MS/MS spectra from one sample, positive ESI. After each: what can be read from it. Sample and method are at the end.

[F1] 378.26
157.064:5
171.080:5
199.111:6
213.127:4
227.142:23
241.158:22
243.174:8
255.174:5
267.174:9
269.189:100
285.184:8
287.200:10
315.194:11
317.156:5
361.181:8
Formula: undetermined. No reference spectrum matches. RT 42.8 min.

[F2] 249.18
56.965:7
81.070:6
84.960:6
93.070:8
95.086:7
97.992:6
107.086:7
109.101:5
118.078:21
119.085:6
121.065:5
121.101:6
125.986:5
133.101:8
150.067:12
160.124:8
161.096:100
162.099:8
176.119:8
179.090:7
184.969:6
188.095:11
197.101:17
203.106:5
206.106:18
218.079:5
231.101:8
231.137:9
Formula: undetermined. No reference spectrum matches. RT 42.8 min.

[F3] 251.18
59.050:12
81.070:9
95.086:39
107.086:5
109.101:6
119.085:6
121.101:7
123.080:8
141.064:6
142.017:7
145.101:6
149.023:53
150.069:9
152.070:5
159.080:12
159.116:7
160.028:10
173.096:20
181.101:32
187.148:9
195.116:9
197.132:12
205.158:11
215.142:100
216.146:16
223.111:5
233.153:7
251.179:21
By mass alone: 159.116 C12H15+, 145.101 C11H13+, 119.085 C9H11+, 107.086 C8H11+, 95.086 C7H11+. Formula: undetermined. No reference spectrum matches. RT 42.9 min.

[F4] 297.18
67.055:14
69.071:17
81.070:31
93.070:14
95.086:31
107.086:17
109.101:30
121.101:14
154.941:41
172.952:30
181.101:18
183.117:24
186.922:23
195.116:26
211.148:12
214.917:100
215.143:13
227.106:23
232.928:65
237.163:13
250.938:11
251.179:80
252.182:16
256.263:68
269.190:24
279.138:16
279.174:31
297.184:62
By mass alone: 109.101 C8H13+, 107.086 C8H11+, 95.086 C7H11+. Formula: undetermined. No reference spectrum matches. RT 42.9 min.

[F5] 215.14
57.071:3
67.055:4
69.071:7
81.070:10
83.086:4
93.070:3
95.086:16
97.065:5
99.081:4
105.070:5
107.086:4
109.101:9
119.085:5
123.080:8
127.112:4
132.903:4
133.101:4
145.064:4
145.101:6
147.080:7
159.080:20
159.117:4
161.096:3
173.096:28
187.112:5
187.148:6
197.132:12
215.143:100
By mass alone: 159.117 C12H15+, 145.101 C11H13+, 133.101 C10H13+, 127.112 C8H15O+, 123.080 C8H11O+, 119.085 C9H11+, 109.101 C8H13+, 107.086 C8H11+, 105.070 C8H9+, 97.065 C6H9O+, 95.086 C7H11+, 93.070 C7H9+. Formula: undetermined. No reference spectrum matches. RT 42.9 min.

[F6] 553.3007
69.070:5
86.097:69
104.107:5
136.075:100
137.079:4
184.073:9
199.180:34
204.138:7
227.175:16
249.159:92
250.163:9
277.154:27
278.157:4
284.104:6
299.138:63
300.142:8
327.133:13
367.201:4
By mass alone: 136.075 C8H10NO+, 104.107 C5H14NO+. Possible markers: 136.075 (tyrosine immonium). Formula: undetermined. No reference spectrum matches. RT 42.9 min.

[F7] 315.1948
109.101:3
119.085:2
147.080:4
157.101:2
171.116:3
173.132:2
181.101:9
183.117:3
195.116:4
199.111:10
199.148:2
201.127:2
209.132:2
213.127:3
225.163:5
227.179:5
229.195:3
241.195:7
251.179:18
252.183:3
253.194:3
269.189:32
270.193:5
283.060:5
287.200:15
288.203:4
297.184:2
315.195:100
By mass alone: 173.132 C13H17+, 171.116 C13H15+, 157.101 C12H13+, 119.085 C9H11+, 109.101 C8H13+. Formula: undetermined. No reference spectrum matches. RT 42.9 min.

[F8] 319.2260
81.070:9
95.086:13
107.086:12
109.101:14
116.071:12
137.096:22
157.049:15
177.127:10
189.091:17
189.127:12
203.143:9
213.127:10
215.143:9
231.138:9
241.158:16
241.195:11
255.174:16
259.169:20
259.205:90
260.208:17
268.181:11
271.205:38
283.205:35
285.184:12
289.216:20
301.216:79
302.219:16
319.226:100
By mass alone: 137.096 C9H13O+, 116.071 C5H10NO2+, 109.101 C8H13+, 107.086 C8H11+. Formula: undetermined. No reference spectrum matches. RT 42.9 min.

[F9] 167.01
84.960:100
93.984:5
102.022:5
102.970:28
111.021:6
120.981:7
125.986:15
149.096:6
Reads as calcium adduct ion (CaC3H8N2O2Na+). (p = 0.86). RT 42.9 min.

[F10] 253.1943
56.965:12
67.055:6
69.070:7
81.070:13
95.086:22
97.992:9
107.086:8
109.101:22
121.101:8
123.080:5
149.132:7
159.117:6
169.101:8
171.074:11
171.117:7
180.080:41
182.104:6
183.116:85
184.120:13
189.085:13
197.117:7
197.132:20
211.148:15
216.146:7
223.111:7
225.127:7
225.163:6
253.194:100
By mass alone: 171.117 C13H15+, 169.101 C13H13+, 159.117 C12H15+, 149.132 C11H17+, 109.101 C8H13+, 107.086 C8H11+, 95.086 C7H11+. Formula: undetermined. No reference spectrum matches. RT 43.0 min.

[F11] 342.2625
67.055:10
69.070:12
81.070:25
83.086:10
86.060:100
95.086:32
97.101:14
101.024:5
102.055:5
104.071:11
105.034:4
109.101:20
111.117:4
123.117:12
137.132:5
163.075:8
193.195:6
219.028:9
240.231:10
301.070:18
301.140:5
By mass alone: 137.132 C10H17+, 123.117 C9H15+, 109.101 C8H13+, 104.071 C4H10NO2+, 97.101 C7H13+, 95.086 C7H11+. Formula: undetermined. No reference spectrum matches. RT 43.0 min.

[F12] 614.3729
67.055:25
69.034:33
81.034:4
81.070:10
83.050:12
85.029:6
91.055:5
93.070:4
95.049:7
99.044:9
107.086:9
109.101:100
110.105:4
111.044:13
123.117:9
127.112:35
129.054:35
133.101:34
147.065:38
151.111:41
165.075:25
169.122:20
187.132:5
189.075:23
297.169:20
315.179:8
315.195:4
By mass alone: 169.122 C10H17O2+, 165.075 C6H13O5+, 151.111 C10H15O+, 147.065 C6H11O4+, 133.101 C10H13+, 129.054 C6H9O3+, 127.112 C8H15O+, 123.117 C9H15+, 111.044 C6H7O2+, 109.101 C8H13+, 107.086 C8H11+, 99.044 C5H7O2+, 95.049 C6H7O+. Formula: undetermined. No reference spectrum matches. RT 43.0 min.

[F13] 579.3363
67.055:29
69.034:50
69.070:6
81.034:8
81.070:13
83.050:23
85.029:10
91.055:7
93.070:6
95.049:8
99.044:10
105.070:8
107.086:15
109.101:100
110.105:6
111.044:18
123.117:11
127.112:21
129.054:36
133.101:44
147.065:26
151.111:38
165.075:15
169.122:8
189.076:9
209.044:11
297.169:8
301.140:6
By mass alone: 169.122 C10H17O2+, 165.075 C6H13O5+, 151.111 C10H15O+, 147.065 C6H11O4+, 133.101 C10H13+, 129.054 C6H9O3+, 127.112 C8H15O+, 123.117 C9H15+, 111.044 C6H7O2+, 109.101 C8H13+, 107.086 C8H11+, 105.070 C8H9+, 99.044 C5H7O2+, 95.049 C6H7O+, 93.070 C7H9+. Formula: undetermined. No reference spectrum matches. RT 43.0 min.

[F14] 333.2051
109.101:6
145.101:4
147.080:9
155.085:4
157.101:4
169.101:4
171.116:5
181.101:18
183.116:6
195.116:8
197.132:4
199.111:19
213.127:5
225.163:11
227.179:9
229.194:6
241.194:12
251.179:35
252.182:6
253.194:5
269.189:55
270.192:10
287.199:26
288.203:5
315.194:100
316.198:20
By mass alone: 171.116 C13H15+, 147.080 C10H11O+, 109.101 C8H13+. Formula: undetermined. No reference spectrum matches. RT 43.0 min.

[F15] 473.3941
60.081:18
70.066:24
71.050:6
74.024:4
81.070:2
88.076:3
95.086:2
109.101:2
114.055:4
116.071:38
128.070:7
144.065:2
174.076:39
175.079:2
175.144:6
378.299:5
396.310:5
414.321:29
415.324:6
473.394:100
By mass alone: 174.076 C7H12NO4+, 144.065 C6H10NO3+, 128.070 C6H10NO2+, 116.071 C5H10NO2+, 114.055 C5H8NO2+, 95.086 C7H11+, 88.076 C4H10NO+. Formula: undetermined. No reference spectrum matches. RT 43.0 min.

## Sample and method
Species: Aspergillus wentii
Instrument: Q Exactive
Study: FAC-MS A terreus
